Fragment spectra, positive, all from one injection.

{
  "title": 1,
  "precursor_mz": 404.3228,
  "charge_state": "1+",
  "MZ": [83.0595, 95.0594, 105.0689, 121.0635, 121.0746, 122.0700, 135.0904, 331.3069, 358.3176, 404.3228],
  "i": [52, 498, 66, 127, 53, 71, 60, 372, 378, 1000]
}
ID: Tentative composition C24H42N3O2+. Retention time: 6.5 min.
Peak formulas, by exact mass: 404.3228 = C24H42N3O2+ precursor; 358.3176 = C23H40N3+ (CH2O2 lost); 331.3069 = C22H39N2+ (C2H3NO2 lost); 135.0904 = C8H11N2+; 122.0700 = C6H8N3+; 121.0746 = C7H9N2+; 105.0689 = C8H9+; 95.0594 = C5H7N2+; 83.0595 = C4H7N2+

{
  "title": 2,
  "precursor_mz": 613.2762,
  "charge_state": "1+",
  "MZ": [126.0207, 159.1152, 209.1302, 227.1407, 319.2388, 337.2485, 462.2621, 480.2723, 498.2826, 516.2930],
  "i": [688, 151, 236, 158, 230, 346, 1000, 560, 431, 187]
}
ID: [M+NH4]+ of C26H45NO10S2; a weak lead is 3-Sulfocholyltaurine, CC(CCC(=O)NCCS(=O)(=O)O)C1CCC2C3C(O)CC4CC(OS(=O)(=O)O)CCC4(C)C3CC(O)C12C or something close to it. Likely class: Steroids and steroid derivatives. Retention time: 6.6 min.
Structure candidates for C26H45NO10S2 [M+NH4]+, most likely first: 0.26 3-Sulfocholyltaurine, CC(CCC(=O)NCCS(=O)(=O)O)C1CCC2C3C(O)CC4CC(OS(=O)(=O)O)CCC4(C)C3CC(O)C12C; 0.16 CC(CCC(=O)NCCS(=O)(=O)O)C1CCC2C3C(OS(=O)(=O)O)CC4CC(O)CCC4(C)C3CC(O)C12C; 0.58 other
Peak formulas, by exact mass: 159.1152 = C12H15+; 126.0207 = C2H8NO3S+

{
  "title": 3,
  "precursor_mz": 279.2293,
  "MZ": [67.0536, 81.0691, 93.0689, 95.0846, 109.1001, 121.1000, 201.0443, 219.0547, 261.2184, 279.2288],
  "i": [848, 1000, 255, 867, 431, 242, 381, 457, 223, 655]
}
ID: Composition C18H31O2+; not identified further. Likely class: Fatty Acyls. A better scan would help confirm this. Retention time: 6.4 min.
Peak formulas, by exact mass: 279.2288 = C18H31O2+ precursor; 261.2184 = C18H29O+ (H2O lost); 121.1000 = C9H13+; 109.1001 = C8H13+; 95.0846 = C7H11+; 93.0689 = C7H9+; 81.0691 = C6H9+; 67.0536 = C5H7+

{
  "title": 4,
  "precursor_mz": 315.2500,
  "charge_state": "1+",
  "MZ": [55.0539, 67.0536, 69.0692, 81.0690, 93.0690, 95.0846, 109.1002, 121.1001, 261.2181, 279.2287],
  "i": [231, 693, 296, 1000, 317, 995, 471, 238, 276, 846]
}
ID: Tentative composition C18H35O4+. A better scan would help confirm this. Retention time: 6.4 min.
Peak formulas, by exact mass: 279.2287 = C18H31O2+ (2 H2O lost); 261.2181 = C18H29O+ (3 H2O lost); 121.1001 = C9H13+; 109.1002 = C8H13+; 95.0846 = C7H11+; 93.0690 = C7H9+; 81.0690 = C6H9+; 69.0692 = C5H9+; 67.0536 = C5H7+; 55.0539 = C4H7+

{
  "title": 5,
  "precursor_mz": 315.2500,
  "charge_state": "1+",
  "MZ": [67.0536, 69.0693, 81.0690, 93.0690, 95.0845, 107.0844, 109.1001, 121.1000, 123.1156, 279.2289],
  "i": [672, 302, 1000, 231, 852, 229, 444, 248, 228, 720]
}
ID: Tentative composition C18H35O4+. A better scan would help confirm this. Retention time: 6.4 min.
Peak formulas, by exact mass: 279.2289 = C18H31O2+ (2 H2O lost); 123.1156 = C9H15+; 121.1000 = C9H13+; 109.1001 = C8H13+; 107.0844 = C8H11+; 95.0845 = C7H11+; 93.0690 = C7H9+; 81.0690 = C6H9+; 69.0693 = C5H9+; 67.0536 = C5H7+

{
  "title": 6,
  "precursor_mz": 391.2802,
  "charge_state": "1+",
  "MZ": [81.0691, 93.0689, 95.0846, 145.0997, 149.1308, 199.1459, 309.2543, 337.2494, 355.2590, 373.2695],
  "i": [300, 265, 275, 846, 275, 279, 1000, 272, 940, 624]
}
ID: Ion C24H39O4+, likely [M+H]+ of C24H38O4; structure open. Likely class: Steroids and steroid derivatives. Retention time: 6.5 min.
Structure candidates for C24H38O4 [M+H]+, most likely first: 0.30 Apocholic acid, CC(CCC(=O)O)C1CCC2=C3CCC4CC(O)CCC4(C)C3CC(O)C21C; 0.08 CC(CCC(=O)O)C1CCC2C3CCC4CCCCC4(C)C3C(=O)C(O)C12C; 0.06 3beta-Hydroxy-11-oxo-5beta-cholan-24-oic Acid, CC(CCC(=O)O)C1CCC2C3CCC4CC(O)CCC4(C)C3C(=O)CC12C; 0.04 3a,7k-chenodeoxy-cholic-acid, CC(CCC(=O)O)C1CCC2C3C(=O)CC4CC(O)CCC4(C)C3CCC12C; 0.52 other
Peak formulas, by exact mass: 373.2695 = C24H37O3+ (H2O lost); 355.2590 = C24H35O2+ (2 H2O lost); 337.2494 = C24H33O+ (3 H2O lost); 309.2543 = C23H33+ (CH6O4 lost); 199.1459 = C15H19+; 149.1308 = C11H17+; 145.0997 = C11H13+; 95.0846 = C7H11+; 93.0689 = C7H9+; 81.0691 = C6H9+

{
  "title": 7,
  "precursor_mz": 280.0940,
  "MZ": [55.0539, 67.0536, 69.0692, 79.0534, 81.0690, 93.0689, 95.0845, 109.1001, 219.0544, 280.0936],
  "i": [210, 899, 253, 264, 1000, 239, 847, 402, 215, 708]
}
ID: Small ions: 69.0692 C5H9+, 55.0539 C4H7+. Candidate ion formulas, none certain: C12H14N3O5+ (81% of fragment height). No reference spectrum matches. Retention time: 6.4 min.

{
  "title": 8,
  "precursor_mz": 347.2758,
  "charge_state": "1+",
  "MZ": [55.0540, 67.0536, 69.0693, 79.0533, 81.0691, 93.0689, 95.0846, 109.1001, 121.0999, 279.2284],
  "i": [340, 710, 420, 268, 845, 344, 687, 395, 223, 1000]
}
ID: Ion C19H39O5+, likely [M+H]+ of C19H38O5; structure open. Likely class: Fatty Acyls. A better scan would help confirm this. Retention time: 6.5 min.
Structure candidates for C19H38O5 [M+H]+, most likely first: 0.30 methyl (9S,12S,13S)-9,12,13-trihydroxyoctadecanoate, CCCCCC(O)C(O)CCC(O)CCCCCCCC(=O)OC; 0.04 methyl 9,10,13-trihydroxyoctadecanoate, CCCCCC(O)CCC(O)C(O)CCCCCCCC(=O)OC; 0.03 methyl 9,10,12-trihydroxyoctadecanoate, CCCCCCC(O)CC(O)C(O)CCCCCCCC(=O)OC; 0.63 other
Peak formulas, by exact mass: 121.0999 = C9H13+; 109.1001 = C8H13+; 95.0846 = C7H11+; 93.0689 = C7H9+; 81.0691 = C6H9+; 79.0533 = C6H7+; 69.0693 = C5H9+; 67.0536 = C5H7+; 55.0540 = C4H7+

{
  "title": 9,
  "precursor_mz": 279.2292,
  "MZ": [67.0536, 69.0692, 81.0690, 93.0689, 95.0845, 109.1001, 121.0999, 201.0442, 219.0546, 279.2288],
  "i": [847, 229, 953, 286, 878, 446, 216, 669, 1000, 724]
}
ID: Tentative composition C18H31O2+. A better scan would help confirm this. Retention time: 6.5 min.
Peak formulas, by exact mass: 279.2288 = C18H31O2+ precursor; 121.0999 = C9H13+; 109.1001 = C8H13+; 95.0845 = C7H11+; 93.0689 = C7H9+; 81.0690 = C6H9+; 69.0692 = C5H9+; 67.0536 = C5H7+

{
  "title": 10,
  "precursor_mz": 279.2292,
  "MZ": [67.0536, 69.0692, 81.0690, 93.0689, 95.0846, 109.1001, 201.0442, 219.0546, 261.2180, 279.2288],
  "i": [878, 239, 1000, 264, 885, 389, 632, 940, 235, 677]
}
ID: Tentative composition C18H31O2+. A better scan would help confirm this. Retention time: 6.4 min.
Peak formulas, by exact mass: 279.2288 = C18H31O2+ precursor; 109.1001 = C8H13+; 95.0846 = C7H11+; 93.0689 = C7H9+; 81.0690 = C6H9+; 69.0692 = C5H9+; 67.0536 = C5H7+

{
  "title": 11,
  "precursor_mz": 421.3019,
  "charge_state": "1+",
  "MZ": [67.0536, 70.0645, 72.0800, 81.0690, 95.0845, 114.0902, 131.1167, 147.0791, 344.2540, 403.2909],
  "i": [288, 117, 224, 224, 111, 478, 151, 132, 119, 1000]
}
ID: Ion C24H41N2O4+, likely [M+H]+ of C24H40N2O4; structure open. Retention time: 6.4 min.
Peak formulas, by exact mass: 403.2909 = C24H39N2O3+ (H2O lost); 147.0791 = C10H11O+; 131.1167 = C6H15N2O+; 114.0902 = C6H12NO+; 95.0845 = C7H11+; 81.0690 = C6H9+; 72.0800 = C4H10N+; 70.0645 = C4H8N+; 67.0536 = C5H7+

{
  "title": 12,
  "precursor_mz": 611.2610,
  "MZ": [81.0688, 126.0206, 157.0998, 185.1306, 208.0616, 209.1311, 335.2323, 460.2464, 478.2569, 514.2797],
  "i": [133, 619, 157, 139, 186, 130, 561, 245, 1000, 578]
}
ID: Tentative composition C26H47N2O10S2+. A better scan would help confirm this. Retention time: 6.5 min.
Peak formulas, by exact mass: 514.2797 = C26H44NO7S+ (H3NO3S lost); 157.0998 = C12H13+; 126.0206 = C2H8NO3S+; 81.0688 = C6H9+

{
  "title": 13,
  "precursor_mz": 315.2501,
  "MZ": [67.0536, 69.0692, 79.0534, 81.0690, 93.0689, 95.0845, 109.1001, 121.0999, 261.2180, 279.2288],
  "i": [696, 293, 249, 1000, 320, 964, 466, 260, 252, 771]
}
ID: Tentative composition C18H35O4+. A better scan would help confirm this. Retention time: 6.5 min.
Peak formulas, by exact mass: 279.2288 = C18H31O2+ (2 H2O lost); 121.0999 = C9H13+; 109.1001 = C8H13+; 95.0845 = C7H11+; 93.0689 = C7H9+; 81.0690 = C6H9+; 79.0534 = C6H7+; 69.0692 = C5H9+; 67.0536 = C5H7+

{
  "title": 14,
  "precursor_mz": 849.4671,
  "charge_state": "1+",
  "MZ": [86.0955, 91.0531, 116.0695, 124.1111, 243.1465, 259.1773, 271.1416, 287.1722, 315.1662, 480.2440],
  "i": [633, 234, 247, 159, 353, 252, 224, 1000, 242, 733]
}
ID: Tentative composition C45H65N6O10+. Retention time: 6.5 min.
Peak formulas, by exact mass: 259.1773 = C11H23N4O3+; 124.1111 = C8H14N+; 116.0695 = C5H10NO2+; 91.0531 = C7H7+; 86.0955 = C5H12N+

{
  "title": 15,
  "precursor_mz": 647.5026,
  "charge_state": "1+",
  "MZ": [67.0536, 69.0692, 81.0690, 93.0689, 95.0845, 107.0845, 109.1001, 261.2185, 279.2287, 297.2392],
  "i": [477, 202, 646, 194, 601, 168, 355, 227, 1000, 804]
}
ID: Tentative composition C36H71O9+. Another ion of the same compound would help confirm this. Retention time: 6.5 min.
Peak formulas, by exact mass: 297.2392 = C18H33O3+; 279.2287 = C18H31O2+; 261.2185 = C18H29O+; 109.1001 = C8H13+; 107.0845 = C8H11+; 95.0845 = C7H11+; 93.0689 = C7H9+; 81.0690 = C6H9+; 69.0692 = C5H9+; 67.0536 = C5H7+

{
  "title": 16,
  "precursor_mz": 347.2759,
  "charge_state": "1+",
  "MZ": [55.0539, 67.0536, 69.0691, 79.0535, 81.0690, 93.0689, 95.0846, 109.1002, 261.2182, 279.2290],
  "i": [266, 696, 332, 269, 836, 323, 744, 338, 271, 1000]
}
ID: Ion C19H39O5+, likely [M+H]+ of C19H38O5; structure open. A better scan would help confirm this. Retention time: 6.4 min.
Structure candidates for C19H38O5 [M+H]+, most likely first: 0.27 methyl (9S,12S,13S)-9,12,13-trihydroxyoctadecanoate, CCCCCC(O)C(O)CCC(O)CCCCCCCC(=O)OC; 0.03 methyl 9,10,13-trihydroxyoctadecanoate, CCCCCC(O)CCC(O)C(O)CCCCCCCC(=O)OC; 0.70 other
Peak formulas, by exact mass: 279.2290 = C18H31O2+ (CH8O3 lost); 261.2182 = C18H29O+ (CH10O4 lost); 109.1002 = C8H13+; 95.0846 = C7H11+; 93.0689 = C7H9+; 81.0690 = C6H9+; 79.0535 = C6H7+; 69.0691 = C5H9+; 67.0536 = C5H7+; 55.0539 = C4H7+

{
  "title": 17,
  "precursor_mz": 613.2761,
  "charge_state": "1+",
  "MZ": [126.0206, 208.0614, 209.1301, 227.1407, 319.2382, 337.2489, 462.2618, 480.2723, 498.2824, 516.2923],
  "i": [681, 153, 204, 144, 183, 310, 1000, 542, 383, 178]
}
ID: [M+NH4]+ of C26H45NO10S2; a weak lead is 3-Sulfocholyltaurine, CC(CCC(=O)NCCS(=O)(=O)O)C1CCC2C3C(O)CC4CC(OS(=O)(=O)O)CCC4(C)C3CC(O)C12C or something close to it. Likely class: Steroids and steroid derivatives. Retention time: 6.5 min.
Structure candidates for C26H45NO10S2 [M+NH4]+, most likely first: 0.26 3-Sulfocholyltaurine, CC(CCC(=O)NCCS(=O)(=O)O)C1CCC2C3C(O)CC4CC(OS(=O)(=O)O)CCC4(C)C3CC(O)C12C; 0.16 CC(CCC(=O)NCCS(=O)(=O)O)C1CCC2C3C(OS(=O)(=O)O)CC4CC(O)CCC4(C)C3CC(O)C12C; 0.58 other
Peak formulas, by exact mass: 126.0206 = C2H8NO3S+

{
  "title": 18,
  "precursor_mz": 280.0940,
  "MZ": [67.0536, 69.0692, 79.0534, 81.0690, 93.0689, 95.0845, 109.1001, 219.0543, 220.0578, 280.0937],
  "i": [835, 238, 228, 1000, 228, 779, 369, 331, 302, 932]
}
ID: Small ions: 69.0692 C5H9+. Candidate ion formulas, none certain: C12H14N3O5+ (89% of fragment height). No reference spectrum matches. Retention time: 6.5 min.

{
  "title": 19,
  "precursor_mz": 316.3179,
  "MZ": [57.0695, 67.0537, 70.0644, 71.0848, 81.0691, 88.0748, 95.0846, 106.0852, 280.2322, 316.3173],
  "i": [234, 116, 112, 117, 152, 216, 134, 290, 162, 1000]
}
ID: Tentative composition C19H42NO2+. A better scan would help confirm this. Retention time: 6.4 min.
Peak formulas, by exact mass: 316.3173 = C19H42NO2+ precursor; 95.0846 = C7H11+; 81.0691 = C6H9+; 71.0848 = C5H11+; 67.0537 = C5H7+; 57.0695 = C4H9+

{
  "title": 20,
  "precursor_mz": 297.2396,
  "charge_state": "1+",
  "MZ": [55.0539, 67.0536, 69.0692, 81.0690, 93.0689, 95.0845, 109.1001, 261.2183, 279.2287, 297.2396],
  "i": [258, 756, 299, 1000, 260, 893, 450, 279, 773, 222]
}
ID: Tentative composition C18H33O3+. A better scan would help confirm this. Retention time: 6.5 min.
Peak formulas, by exact mass: 297.2396 = C18H33O3+ precursor; 279.2287 = C18H31O2+ (H2O lost); 261.2183 = C18H29O+ (2 H2O lost); 109.1001 = C8H13+; 95.0845 = C7H11+; 93.0689 = C7H9+; 81.0690 = C6H9+; 69.0692 = C5H9+; 67.0536 = C5H7+; 55.0539 = C4H7+

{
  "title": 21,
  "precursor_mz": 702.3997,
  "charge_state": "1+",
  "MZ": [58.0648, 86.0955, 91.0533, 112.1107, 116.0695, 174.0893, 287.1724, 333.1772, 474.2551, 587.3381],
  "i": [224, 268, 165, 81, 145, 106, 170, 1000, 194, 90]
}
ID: Ion C36H56N5O9+, likely [M+H]+ of C36H55N5O9; structure open. Likely class: Carboxylic acids and derivatives. Retention time: 6.3 min.
Peak formulas, by exact mass: 116.0695 = C5H10NO2+; 112.1107 = C7H14N+; 91.0533 = C7H7+; 86.0955 = C5H12N+; 58.0648 = C3H8N+

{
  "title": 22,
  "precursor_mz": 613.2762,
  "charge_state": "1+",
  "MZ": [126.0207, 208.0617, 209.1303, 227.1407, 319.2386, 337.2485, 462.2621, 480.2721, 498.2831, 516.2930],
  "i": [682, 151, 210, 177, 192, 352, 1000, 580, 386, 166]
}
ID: [M+NH4]+ of C26H45NO10S2; a weak lead is 3-Sulfocholyltaurine, CC(CCC(=O)NCCS(=O)(=O)O)C1CCC2C3C(O)CC4CC(OS(=O)(=O)O)CCC4(C)C3CC(O)C12C or something close to it. Likely class: Steroids and steroid derivatives. Retention time: 6.5 min.
Structure candidates for C26H45NO10S2 [M+NH4]+, most likely first: 0.26 3-Sulfocholyltaurine, CC(CCC(=O)NCCS(=O)(=O)O)C1CCC2C3C(O)CC4CC(OS(=O)(=O)O)CCC4(C)C3CC(O)C12C; 0.16 CC(CCC(=O)NCCS(=O)(=O)O)C1CCC2C3C(OS(=O)(=O)O)CC4CC(O)CCC4(C)C3CC(O)C12C; 0.58 other
Peak formulas, by exact mass: 126.0207 = C2H8NO3S+

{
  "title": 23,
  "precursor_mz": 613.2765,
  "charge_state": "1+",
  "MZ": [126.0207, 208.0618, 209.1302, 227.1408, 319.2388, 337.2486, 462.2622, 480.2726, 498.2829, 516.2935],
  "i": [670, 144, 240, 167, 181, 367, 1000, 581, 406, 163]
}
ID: [M+NH4]+ of C26H45NO10S2; a weak lead is 3-Sulfocholyltaurine, CC(CCC(=O)NCCS(=O)(=O)O)C1CCC2C3C(O)CC4CC(OS(=O)(=O)O)CCC4(C)C3CC(O)C12C or something close to it. Likely class: Steroids and steroid derivatives. Retention time: 6.4 min.
Structure candidates for C26H45NO10S2 [M+NH4]+, most likely first: 0.26 3-Sulfocholyltaurine, CC(CCC(=O)NCCS(=O)(=O)O)C1CCC2C3C(O)CC4CC(OS(=O)(=O)O)CCC4(C)C3CC(O)C12C; 0.16 CC(CCC(=O)NCCS(=O)(=O)O)C1CCC2C3C(OS(=O)(=O)O)CC4CC(O)CCC4(C)C3CC(O)C12C; 0.58 other
Peak formulas, by exact mass: 126.0207 = C2H8NO3S+

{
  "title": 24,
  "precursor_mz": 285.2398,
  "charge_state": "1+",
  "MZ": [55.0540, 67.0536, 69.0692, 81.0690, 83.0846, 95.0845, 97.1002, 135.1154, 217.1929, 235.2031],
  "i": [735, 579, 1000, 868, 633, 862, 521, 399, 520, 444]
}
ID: Composition C17H33O3+; not identified further. A better scan would help confirm this. Retention time: 6.4 min.
Peak formulas, by exact mass: 235.2031 = C16H27O+ (CH6O2 lost); 217.1929 = C16H25+ (CH8O3 lost); 135.1154 = C10H15+; 97.1002 = C7H13+; 95.0845 = C7H11+; 83.0846 = C6H11+; 81.0690 = C6H9+; 69.0692 = C5H9+; 67.0536 = C5H7+; 55.0540 = C4H7+

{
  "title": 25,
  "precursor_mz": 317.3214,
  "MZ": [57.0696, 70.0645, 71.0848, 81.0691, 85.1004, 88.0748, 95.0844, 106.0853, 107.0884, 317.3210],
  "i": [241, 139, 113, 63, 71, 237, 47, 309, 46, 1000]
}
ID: Small ions: 106.0853 C4H12NO2+, 88.0748 C4H10NO+, 85.1004 C6H13+, 71.0848 C5H11+, 70.0645 C4H8N+, 57.0696 C4H9+. Often a marker: 70.0645 (proline immonium); isomers are possible. No confident formula. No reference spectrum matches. Retention time: 6.4 min.

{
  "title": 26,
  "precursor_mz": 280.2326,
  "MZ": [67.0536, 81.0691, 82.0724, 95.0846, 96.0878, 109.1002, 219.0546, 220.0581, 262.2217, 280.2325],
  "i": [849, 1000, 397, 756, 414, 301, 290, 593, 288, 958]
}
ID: Composition C18H31O2+; not identified further. Likely class: Fatty Acyls. What was isolated is the M+1 isotope of that ion. Retention time: 6.4 min.

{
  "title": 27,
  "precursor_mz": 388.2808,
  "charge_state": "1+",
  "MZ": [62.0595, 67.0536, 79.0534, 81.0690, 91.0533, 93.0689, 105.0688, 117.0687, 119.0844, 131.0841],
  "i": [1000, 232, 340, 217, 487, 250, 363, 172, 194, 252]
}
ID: A weak lead: NAE 22:6;O, C24H37NO3, [M+H]+. Retention time: 6.5 min.
Peak formulas, by exact mass: 131.0841 = C10H11+; 119.0844 = C9H11+; 117.0687 = C9H9+; 105.0688 = C8H9+; 93.0689 = C7H9+; 91.0533 = C7H7+; 81.0690 = C6H9+; 79.0534 = C6H7+; 67.0536 = C5H7+; 62.0595 = C2H8NO+

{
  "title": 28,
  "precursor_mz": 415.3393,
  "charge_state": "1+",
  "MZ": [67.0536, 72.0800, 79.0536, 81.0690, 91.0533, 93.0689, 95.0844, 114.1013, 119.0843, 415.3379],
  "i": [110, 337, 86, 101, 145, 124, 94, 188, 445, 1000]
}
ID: Ion C25H43N4O+, likely [M+H]+ of C25H42N4O; structure open. A better scan would help confirm this. Retention time: 6.5 min.
Peak formulas, by exact mass: 119.0843 = C9H11+; 114.1013 = C5H12N3+; 95.0844 = C7H11+; 93.0689 = C7H9+; 91.0533 = C7H7+; 81.0690 = C6H9+; 79.0536 = C6H7+; 72.0800 = C4H10N+; 67.0536 = C5H7+

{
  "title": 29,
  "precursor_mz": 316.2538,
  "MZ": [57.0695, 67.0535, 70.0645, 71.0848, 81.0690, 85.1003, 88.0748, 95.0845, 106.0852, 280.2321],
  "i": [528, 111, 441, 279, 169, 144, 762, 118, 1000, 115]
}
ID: Neutral losses: 2 H2O to 280.2321. Small ions: 106.0852 C4H12NO2+, 88.0748 C4H10NO+, 85.1003 C6H13+, 71.0848 C5H11+, 70.0645 C4H8N+, 57.0695 C4H9+. Often a marker: 70.0645 (proline immonium); isomers are possible. No confident formula. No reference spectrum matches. Retention time: 6.5 min.

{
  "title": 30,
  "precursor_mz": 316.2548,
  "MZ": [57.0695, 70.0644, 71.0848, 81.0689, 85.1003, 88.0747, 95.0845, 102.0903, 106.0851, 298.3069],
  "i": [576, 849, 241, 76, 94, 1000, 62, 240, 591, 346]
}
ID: Small ions: 106.0851 C4H12NO2+, 88.0747 C4H10NO+, 85.1003 C6H13+, 71.0848 C5H11+, 70.0644 C4H8N+, 57.0695 C4H9+. Often a marker: 70.0644 (proline immonium); isomers are possible. No confident formula. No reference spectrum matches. Retention time: 6.6 min.

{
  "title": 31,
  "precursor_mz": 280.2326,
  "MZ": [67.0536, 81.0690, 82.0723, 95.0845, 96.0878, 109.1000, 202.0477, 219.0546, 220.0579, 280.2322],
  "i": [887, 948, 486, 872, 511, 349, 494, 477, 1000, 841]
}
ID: No confident formula. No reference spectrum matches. Retention time: 6.5 min.

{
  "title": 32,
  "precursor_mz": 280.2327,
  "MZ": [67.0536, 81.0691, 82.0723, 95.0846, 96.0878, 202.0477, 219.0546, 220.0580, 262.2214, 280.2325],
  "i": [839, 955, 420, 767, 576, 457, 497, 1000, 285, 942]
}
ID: Tentative composition C18H31O2+. What was isolated is the M+1 isotope of that ion. Retention time: 6.5 min.

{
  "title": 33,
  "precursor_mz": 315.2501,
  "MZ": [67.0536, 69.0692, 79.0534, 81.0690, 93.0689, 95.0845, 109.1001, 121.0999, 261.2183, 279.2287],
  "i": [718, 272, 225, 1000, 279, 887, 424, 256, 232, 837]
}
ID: Tentative composition C18H35O4+. A better scan would help confirm this. Retention time: 6.5 min.
Peak formulas, by exact mass: 279.2287 = C18H31O2+ (2 H2O lost); 261.2183 = C18H29O+ (3 H2O lost); 121.0999 = C9H13+; 109.1001 = C8H13+; 95.0845 = C7H11+; 93.0689 = C7H9+; 81.0690 = C6H9+; 79.0534 = C6H7+; 69.0692 = C5H9+; 67.0536 = C5H7+

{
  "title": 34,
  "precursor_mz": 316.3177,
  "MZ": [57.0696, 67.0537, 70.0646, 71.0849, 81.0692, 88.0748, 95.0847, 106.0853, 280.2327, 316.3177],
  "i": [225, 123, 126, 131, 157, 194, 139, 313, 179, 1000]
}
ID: Tentative composition C19H42NO2+. A better scan would help confirm this. Retention time: 6.4 min.
Peak formulas, by exact mass: 316.3177 = C19H42NO2+ precursor; 95.0847 = C7H11+; 81.0692 = C6H9+; 71.0849 = C5H11+; 67.0537 = C5H7+; 57.0696 = C4H9+

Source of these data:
Sample origin: Mus musculus
MS platform: Q Exactive
Sample metadata: strain: C57BL/6J; material: feces; method: Q Exactive
Data set: Hyperglycemic Gut Antibiotic Resilience
